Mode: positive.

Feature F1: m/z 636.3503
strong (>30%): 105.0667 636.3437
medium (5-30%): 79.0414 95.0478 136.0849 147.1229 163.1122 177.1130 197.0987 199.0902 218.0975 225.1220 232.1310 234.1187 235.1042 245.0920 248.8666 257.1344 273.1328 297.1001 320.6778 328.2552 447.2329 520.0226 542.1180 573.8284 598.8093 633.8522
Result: Low-mass fragments fit 163.1122 C11H15O+, 147.1229 C5H15N4O+. Observed at 7.8 min.

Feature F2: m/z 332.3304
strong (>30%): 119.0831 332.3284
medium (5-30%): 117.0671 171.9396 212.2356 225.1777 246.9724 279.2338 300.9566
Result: Tentative composition C23H42N+. Observed at 8.0 min.

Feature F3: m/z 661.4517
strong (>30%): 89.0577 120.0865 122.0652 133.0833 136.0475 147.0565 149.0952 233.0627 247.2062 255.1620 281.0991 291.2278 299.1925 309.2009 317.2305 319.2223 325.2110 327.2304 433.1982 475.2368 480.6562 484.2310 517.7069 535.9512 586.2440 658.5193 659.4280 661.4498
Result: Tentative composition C35H65O11+. Some main peaks are unassigned, so the spectrum may be mixed. Observed at 8.3 min.

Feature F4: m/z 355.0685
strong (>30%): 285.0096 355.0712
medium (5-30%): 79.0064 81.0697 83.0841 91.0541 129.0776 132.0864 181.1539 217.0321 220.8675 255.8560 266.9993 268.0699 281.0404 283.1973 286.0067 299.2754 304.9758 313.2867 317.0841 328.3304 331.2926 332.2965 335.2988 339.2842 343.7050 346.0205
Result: Low-mass fragments fit 91.0541 C7H7+, 83.0841 C6H11+, 81.0697 C6H9+. Commonly read as 91.0541 (benzyl or tropylium), though other structures fit. Observed at 9.8 min.

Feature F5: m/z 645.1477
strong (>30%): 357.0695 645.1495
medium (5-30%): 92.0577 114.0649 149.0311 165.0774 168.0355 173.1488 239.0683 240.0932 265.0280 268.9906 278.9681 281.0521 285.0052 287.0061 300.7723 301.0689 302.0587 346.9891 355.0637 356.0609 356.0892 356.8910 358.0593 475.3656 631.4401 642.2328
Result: Low-mass fragments fit 114.0649 C4H8N3O+. Observed at 12.6 min.

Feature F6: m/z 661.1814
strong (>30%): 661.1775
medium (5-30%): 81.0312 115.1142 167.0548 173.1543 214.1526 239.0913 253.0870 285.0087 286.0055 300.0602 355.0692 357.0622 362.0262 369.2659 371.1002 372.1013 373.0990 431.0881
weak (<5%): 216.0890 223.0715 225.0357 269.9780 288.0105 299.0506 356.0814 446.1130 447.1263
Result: Low-mass fragments fit 173.1543 C10H21O2+. Observed at 12.8 min.

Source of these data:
Source: Citrus sinensis
Acquired on: maXis 4G
Strain: Valencia orange
Material: leaf
Extract: ethanol
Project: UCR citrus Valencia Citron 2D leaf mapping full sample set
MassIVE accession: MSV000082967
